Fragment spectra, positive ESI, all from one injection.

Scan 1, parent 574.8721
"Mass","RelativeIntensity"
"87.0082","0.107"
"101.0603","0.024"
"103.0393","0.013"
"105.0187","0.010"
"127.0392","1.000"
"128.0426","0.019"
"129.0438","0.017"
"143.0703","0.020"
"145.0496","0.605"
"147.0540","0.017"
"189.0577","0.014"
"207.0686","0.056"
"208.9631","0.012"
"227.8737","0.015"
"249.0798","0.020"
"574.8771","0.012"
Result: By mass alone: 127.0392 C6H7O3+, 87.0082 C3H3O3+. tR 7.9 min.

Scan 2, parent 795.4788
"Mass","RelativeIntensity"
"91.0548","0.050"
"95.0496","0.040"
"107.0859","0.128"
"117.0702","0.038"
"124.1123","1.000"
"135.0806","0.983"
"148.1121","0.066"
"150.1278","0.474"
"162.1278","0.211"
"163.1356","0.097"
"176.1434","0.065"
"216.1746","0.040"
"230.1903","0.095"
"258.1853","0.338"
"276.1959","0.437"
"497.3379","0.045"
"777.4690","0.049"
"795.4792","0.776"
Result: By mass alone: 162.1278 C11H16N+, 150.1278 C10H16N+, 135.0806 C9H11O+, 124.1123 C8H14N+, 107.0859 C8H11+, 91.0548 C7H7+. tR 7.9 min.

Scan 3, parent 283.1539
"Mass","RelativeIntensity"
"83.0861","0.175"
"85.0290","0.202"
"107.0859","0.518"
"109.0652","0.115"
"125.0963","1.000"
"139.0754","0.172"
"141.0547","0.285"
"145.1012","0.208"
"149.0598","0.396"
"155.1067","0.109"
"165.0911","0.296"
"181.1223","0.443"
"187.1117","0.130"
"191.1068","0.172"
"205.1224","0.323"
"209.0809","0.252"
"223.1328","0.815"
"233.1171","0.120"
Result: C15H23O5+; most likely C15H22O5 as [M+H]+. No structure assigned. (p = 0.86). tR 7.9 min.
Assigned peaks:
233.1171 C14H17O3+ (loss of CH6O2)
223.1328 C13H19O3+ (loss of C2H4O2)
209.0809 C11H13O4+ (loss of C4H10O)
205.1224 C13H17O2+ (loss of C2H6O3)
191.1068 C12H15O2+ (loss of C3H8O3)
187.1117 C13H15O+ (loss of C2H8O4)
181.1223 C11H17O2+
165.0911 C10H13O2+
155.1067 C9H15O2+
149.0598 C9H9O2+
145.1012 C11H13+
141.0547 C7H9O3+
139.0754 C8H11O2+
125.0963 C8H13O+
109.0652 C7H9O+
107.0859 C8H11+
85.0290 C4H5O2+
83.0861 C6H11+

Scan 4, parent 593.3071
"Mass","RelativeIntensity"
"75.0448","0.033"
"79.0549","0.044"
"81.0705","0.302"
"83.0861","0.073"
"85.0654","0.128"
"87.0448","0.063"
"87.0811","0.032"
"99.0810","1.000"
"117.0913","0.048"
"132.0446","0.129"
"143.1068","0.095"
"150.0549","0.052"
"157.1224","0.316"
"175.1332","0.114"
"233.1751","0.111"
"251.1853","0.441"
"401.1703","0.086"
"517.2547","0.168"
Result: C30H45N2O10+; most likely C30H44N2O10 as [M+H]+. No structure assigned. (p = 0.89). tR 7.9 min.
Assigned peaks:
517.2547 C27H37N2O8+ (loss of C3H8O2)
251.1853 C12H27O5+
233.1751 C12H25O4+
175.1332 C9H19O3+
157.1224 C9H17O2+
150.0549 C8H8NO2+
143.1068 C8H15O2+
132.0446 C8H6NO+
117.0913 C6H13O2+
99.0810 C6H11O+
87.0448 C4H7O2+
85.0654 C5H9O+
83.0861 C6H11+
81.0705 C6H9+
79.0549 C6H7+

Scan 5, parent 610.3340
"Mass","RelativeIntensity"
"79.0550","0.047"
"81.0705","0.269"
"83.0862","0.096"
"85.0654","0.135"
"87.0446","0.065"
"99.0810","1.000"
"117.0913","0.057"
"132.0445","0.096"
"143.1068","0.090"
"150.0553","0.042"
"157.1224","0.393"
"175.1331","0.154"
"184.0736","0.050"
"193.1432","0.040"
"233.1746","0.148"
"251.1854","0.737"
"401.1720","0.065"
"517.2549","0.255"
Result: C30H48N3O10+; most likely C30H44N2O10 as [M+NH4]+. No structure assigned. (p = 0.81). tR 8.0 min.
Assigned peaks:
517.2549 C27H37N2O8+ (loss of C3H11NO2)
251.1854 C12H27O5+
233.1746 C12H25O4+
193.1432 C9H21O4+
175.1331 C9H19O3+
157.1224 C9H17O2+
150.0553 C8H8NO2+
143.1068 C8H15O2+
132.0445 C8H6NO+
117.0913 C6H13O2+
99.0810 C6H11O+
87.0446 C4H7O2+
85.0654 C5H9O+
83.0862 C6H11+
81.0705 C6H9+
79.0550 C6H7+

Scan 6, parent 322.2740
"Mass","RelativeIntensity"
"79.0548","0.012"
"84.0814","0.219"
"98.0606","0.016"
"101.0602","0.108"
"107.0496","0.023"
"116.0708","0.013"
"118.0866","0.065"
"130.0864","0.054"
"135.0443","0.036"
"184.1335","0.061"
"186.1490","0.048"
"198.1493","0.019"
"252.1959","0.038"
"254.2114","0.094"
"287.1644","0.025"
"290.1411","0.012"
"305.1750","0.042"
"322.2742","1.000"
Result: Tentative composition C20H36NO2+. (p = 0.81). tR 8.0 min.
Assigned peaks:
322.2742 C20H36NO2+ (precursor)
254.2114 C15H28NO2+ (loss of C5H8)
252.1959 C15H26NO2+ (loss of C5H10)
198.1493 C11H20NO2+
186.1490 C10H20NO2+
184.1335 C10H18NO2+
135.0443 C8H7O2+
130.0864 C6H12NO2+
118.0866 C5H12NO2+
116.0708 C5H10NO2+
107.0496 C7H7O+
101.0602 C5H9O2+
98.0606 C5H8NO+
84.0814 C5H10N+
79.0548 C6H7+

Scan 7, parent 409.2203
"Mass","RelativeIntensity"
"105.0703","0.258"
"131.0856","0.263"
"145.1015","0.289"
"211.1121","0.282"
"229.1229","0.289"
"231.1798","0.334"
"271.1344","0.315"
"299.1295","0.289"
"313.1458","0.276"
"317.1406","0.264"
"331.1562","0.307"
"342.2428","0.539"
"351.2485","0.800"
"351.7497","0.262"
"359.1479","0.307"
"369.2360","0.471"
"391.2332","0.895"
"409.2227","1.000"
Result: Tentative composition C20H34NaO7+. Another ion of the same compound would help confirm this. tR 8.0 min.

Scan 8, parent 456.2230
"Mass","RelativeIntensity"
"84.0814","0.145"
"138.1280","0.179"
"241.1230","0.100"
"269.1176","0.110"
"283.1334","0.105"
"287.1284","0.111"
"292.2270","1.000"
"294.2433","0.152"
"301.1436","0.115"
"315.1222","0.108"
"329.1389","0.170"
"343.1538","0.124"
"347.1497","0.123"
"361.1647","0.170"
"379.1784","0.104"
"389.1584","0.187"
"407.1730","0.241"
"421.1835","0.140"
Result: C22H34NO9+; most likely C22H30O9 as [M+NH4]+. No structure assigned. tR 8.0 min.

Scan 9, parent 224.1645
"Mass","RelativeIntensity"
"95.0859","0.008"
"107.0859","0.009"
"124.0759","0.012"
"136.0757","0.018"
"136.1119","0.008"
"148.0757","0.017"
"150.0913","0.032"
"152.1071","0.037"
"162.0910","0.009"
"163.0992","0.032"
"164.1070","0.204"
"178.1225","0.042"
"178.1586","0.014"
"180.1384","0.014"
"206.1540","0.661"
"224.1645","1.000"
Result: C13H22NO2+; most likely C13H21NO2 as [M+H]+. No structure assigned. (p = 0.86). tR 8.0 min.
Assigned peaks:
224.1645 C13H22NO2+ (precursor)
206.1540 C13H20NO+ (loss of H2O)
178.1225 C11H16NO+ (loss of C2H6O)
164.1070 C10H14NO+ (loss of C3H8O)
152.1071 C9H14NO+ (loss of C4H8O)
150.0913 C9H12NO+ (loss of C4H10O)

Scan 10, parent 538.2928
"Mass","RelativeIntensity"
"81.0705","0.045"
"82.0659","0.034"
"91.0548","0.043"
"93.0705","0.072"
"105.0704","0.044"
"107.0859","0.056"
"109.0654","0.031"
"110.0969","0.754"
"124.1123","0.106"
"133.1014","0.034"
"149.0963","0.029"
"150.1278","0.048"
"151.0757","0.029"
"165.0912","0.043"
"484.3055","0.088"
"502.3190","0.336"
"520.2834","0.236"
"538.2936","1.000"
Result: Ranked ion formulas (unconfirmed): C29H45ClNO6+, score 0.15. Losses from the precursor: H2O to 520.2834. By mass alone: 150.1278 C10H16N+, 124.1123 C8H14N+, 110.0969 C7H12N+, 107.0859 C8H11+, 105.0704 C8H9+, 93.0705 C7H9+, 91.0548 C7H7+, 81.0705 C6H9+. tR 8.1 min.

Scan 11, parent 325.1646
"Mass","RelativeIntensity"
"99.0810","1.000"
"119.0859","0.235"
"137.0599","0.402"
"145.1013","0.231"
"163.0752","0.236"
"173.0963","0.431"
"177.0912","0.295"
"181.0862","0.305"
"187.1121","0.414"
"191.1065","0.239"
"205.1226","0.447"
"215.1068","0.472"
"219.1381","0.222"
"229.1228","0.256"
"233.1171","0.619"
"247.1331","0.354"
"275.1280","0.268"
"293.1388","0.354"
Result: C17H25O6+; most likely C17H24O6 as [M+H]+. No structure assigned. (p = 0.82). tR 8.1 min.
Assigned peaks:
293.1388 C16H21O5+ (loss of CH4O)
275.1280 C16H19O4+ (loss of CH6O2)
247.1331 C15H19O3+ (loss of C2H6O3)
233.1171 C14H17O3+ (loss of C3H8O3)
229.1228 C15H17O2+ (loss of C2H8O4)
219.1381 C14H19O2+
215.1068 C14H15O2+
205.1226 C13H17O2+
191.1065 C12H15O2+
187.1121 C13H15O+
181.0862 C10H13O3+
177.0912 C11H13O2+
173.0963 C12H13O+
163.0752 C10H11O2+
145.1013 C11H13+
137.0599 C8H9O2+
119.0859 C9H11+
99.0810 C6H11O+

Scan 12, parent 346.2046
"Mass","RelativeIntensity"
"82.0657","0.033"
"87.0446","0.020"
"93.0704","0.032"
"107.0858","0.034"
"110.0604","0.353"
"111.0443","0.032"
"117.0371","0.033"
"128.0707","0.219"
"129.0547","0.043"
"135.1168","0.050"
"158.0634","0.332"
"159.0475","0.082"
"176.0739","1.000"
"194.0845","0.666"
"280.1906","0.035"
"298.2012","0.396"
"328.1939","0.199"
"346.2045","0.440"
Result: Tentative composition C17H32NO4S+. (p = 0.87). tR 8.1 min.
Assigned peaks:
346.2045 C17H32NO4S+ (precursor)
194.0845 C7H16NO3S+
176.0739 C7H14NO2S+
159.0475 C7H11O2S+
158.0634 C7H12NOS+
135.1168 C10H15+
129.0547 C6H9O3+
128.0707 C6H10NO2+
110.0604 C6H8NO+

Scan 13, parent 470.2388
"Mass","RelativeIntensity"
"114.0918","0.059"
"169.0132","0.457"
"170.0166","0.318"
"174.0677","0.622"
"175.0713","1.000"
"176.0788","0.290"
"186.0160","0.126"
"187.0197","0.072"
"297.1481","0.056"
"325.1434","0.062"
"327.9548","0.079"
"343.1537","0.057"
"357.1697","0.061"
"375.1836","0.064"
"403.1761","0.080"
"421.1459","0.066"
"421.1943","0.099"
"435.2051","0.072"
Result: C23H36NO9+; most likely C23H32O9 as [M+NH4]+. No structure assigned. tR 8.1 min.

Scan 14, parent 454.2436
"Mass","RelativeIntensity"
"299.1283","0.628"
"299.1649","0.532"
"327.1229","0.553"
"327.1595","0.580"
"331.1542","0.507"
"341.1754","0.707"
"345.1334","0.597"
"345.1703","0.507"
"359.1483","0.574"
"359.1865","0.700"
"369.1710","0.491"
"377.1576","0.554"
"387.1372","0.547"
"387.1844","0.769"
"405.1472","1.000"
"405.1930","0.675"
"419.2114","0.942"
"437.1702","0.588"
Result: C23H36NO8+; most likely C23H32O8 as [M+NH4]+. No structure assigned. tR 8.1 min.

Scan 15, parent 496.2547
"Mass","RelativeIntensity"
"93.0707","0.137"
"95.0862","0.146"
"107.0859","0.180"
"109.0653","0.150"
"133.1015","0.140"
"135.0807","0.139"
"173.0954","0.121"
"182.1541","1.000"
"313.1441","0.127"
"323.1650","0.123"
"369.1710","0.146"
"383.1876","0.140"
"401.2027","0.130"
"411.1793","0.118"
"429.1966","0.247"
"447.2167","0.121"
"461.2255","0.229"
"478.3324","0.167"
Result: Tentative composition C25H38NO9+. (p = 0.56). tR 8.2 min.
Assigned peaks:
383.1876 C23H27O5+
369.1710 C22H25O5+
182.1541 C11H20NO+
135.0807 C9H11O+
133.1015 C10H13+
109.0653 C7H9O+
107.0859 C8H11+
95.0862 C7H11+
93.0707 C7H9+

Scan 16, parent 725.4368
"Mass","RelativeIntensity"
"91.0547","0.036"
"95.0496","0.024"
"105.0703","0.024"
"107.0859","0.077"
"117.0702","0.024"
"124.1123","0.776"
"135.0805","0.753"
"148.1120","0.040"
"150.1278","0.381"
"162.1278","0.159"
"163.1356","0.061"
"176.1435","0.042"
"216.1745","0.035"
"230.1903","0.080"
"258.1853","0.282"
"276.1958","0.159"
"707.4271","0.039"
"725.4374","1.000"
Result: By mass alone: 150.1278 C10H16N+, 135.0805 C9H11O+, 124.1123 C8H14N+, 107.0859 C8H11+. tR 8.2 min.

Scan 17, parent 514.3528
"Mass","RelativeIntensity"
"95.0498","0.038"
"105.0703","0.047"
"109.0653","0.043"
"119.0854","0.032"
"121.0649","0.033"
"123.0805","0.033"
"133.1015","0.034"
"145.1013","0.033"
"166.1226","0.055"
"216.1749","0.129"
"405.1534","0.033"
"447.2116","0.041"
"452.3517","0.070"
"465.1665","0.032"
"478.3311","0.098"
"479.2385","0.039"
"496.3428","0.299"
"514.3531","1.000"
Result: C31H48NO5+; most likely C31H47NO5 as [M+H]+. No structure assigned. (p = 0.81). tR 8.2 min.
Assigned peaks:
514.3531 C31H48NO5+ (precursor)
496.3428 C31H46NO4+ (loss of H2O)
216.1749 C15H22N+
166.1226 C10H16NO+
145.1013 C11H13+
133.1015 C10H13+
123.0805 C8H11O+
121.0649 C8H9O+
119.0854 C9H11+
109.0653 C7H9O+
105.0703 C8H9+
95.0498 C6H7O+

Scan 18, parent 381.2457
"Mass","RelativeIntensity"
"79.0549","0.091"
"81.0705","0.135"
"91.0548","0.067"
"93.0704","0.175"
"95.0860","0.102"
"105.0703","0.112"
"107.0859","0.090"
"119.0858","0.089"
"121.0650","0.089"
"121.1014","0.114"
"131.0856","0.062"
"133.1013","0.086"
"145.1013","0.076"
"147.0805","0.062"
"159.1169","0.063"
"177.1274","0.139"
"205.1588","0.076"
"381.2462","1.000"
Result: By mass alone: 147.0805 C10H11O+, 145.1013 C11H13+, 133.1013 C10H13+, 131.0856 C10H11+, 121.1014 C9H13+, 121.0650 C8H9O+, 119.0858 C9H11+, 107.0859 C8H11+, 105.0703 C8H9+, 95.0860 C7H11+, 93.0704 C7H9+, 91.0548 C7H7+, 81.0705 C6H9+, 79.0549 C6H7+. tR 8.2 min.

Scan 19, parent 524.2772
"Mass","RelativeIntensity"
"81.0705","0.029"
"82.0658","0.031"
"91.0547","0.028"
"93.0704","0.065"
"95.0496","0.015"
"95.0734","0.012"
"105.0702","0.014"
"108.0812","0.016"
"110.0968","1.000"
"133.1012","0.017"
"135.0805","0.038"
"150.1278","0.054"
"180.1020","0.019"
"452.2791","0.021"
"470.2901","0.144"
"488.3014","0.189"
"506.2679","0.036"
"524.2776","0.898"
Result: Losses from the precursor: HCl to 488.3014. By mass alone: 150.1278 C10H16N+, 110.0968 C7H12N+, 93.0704 C7H9+. tR 8.2 min.

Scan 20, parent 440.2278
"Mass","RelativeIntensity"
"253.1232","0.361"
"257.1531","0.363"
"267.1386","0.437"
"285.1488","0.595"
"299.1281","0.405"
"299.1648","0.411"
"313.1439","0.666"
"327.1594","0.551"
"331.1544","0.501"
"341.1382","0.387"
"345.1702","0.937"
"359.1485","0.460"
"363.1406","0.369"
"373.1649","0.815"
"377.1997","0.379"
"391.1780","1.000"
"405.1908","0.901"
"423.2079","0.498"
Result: C22H34NO8+; most likely C22H30O8 as [M+NH4]+. No structure assigned. tR 8.2 min.

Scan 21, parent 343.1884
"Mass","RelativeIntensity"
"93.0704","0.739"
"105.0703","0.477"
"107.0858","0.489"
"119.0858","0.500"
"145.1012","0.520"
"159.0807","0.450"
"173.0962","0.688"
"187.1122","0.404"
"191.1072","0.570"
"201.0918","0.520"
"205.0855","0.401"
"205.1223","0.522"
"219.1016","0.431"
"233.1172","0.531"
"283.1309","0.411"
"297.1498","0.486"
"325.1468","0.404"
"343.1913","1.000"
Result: Tentative composition C21H27O4+. (p = 0.77). tR 8.2 min.
Assigned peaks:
343.1913 C21H27O4+ (precursor)
297.1498 C19H21O3+ (loss of C2H6O)
233.1172 C14H17O3+
219.1016 C13H15O3+
205.1223 C13H17O2+
201.0918 C13H13O2+
191.1072 C12H15O2+
187.1122 C13H15O+
173.0962 C12H13O+
159.0807 C11H11O+
145.1012 C11H13+
119.0858 C9H11+
107.0858 C8H11+
105.0703 C8H9+
93.0704 C7H9+

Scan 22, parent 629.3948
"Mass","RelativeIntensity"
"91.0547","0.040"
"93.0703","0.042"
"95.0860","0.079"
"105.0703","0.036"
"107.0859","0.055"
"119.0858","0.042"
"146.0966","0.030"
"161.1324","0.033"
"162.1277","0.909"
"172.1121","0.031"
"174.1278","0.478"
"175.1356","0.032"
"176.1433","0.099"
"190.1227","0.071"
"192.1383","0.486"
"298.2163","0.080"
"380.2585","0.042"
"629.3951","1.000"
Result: By mass alone: 174.1278 C12H16N+, 107.0859 C8H11+, 95.0860 C7H11+. tR 8.2 min.

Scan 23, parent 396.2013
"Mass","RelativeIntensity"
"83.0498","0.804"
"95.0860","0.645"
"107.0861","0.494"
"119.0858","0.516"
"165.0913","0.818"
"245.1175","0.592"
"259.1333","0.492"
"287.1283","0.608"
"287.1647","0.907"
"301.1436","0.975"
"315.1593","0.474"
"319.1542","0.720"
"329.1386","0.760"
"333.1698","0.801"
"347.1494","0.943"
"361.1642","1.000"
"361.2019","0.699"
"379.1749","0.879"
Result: The ion is C20H30NO7+. (p = 1.00). tR 8.3 min.
Assigned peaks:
347.1494 C19H23O6+ (loss of CH7NO)
333.1698 C19H25O5+ (loss of CH5NO2)
329.1386 C19H21O5+ (loss of CH9NO2)
319.1542 C18H23O5+ (loss of C2H7NO2)
315.1593 C19H23O4+ (loss of CH7NO3)
301.1436 C18H21O4+ (loss of C2H9NO3)
287.1647 C18H23O3+
287.1283 C17H19O4+
259.1333 C16H19O3+
245.1175 C15H17O3+
165.0913 C10H13O2+
119.0858 C9H11+
107.0861 C8H11+
95.0860 C7H11+
83.0498 C5H7O+

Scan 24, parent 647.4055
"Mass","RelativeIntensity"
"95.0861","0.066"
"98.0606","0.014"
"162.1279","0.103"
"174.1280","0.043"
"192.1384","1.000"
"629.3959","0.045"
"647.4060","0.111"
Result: Ranked ion formulas (unconfirmed): C39H55N2O6+, score 0.74. The first would be C39H54N2O6 as [M+H]+. Assuming C39H55N2O6+: main product ions: 629.3959 C39H53N2O5+, 192.1384 C12H18NO+, 174.1280 C12H16N+, 162.1279 C11H16N+, 95.0861 C7H11+. tR 8.3 min.

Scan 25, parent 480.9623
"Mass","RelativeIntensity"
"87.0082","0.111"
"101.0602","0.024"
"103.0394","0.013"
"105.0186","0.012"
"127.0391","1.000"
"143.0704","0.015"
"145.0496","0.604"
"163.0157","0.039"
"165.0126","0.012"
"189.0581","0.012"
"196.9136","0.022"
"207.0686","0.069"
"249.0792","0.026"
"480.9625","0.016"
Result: By mass alone: 127.0391 C6H7O3+, 87.0082 C3H3O3+. tR 8.3 min.

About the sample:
Source given for the study: environmental samples
Mass spectrometer: Q Exactive
Material: seawater dissolved organic matter
Extract: solid-phase extraction, PPL cartridge
Setting: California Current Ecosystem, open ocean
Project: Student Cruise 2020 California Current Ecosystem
Tags: DOM, Ocean, CCE
